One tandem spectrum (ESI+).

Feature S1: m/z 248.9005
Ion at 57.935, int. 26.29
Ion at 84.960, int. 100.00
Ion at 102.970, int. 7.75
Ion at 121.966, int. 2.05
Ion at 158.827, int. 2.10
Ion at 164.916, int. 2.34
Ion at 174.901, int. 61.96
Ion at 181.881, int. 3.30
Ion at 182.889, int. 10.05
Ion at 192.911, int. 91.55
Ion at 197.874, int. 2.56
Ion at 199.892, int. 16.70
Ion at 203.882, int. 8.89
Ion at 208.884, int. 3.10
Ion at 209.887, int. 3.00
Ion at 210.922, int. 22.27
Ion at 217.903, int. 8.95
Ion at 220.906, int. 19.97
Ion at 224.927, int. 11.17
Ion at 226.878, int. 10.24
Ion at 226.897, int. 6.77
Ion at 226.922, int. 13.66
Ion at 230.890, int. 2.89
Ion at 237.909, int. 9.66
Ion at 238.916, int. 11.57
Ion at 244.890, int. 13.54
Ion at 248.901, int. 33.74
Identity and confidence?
Reads as inorganic or metal-containing ion. Confidence 0.80. It comes off at 11.9 min.

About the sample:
Sample origin: Mus musculus
Acquired on: Q Exactive
Preparation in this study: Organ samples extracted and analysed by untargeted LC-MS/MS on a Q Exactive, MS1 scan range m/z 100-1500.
Sample: sex: female
Title: ABX 3D Mouse Plates 22-28
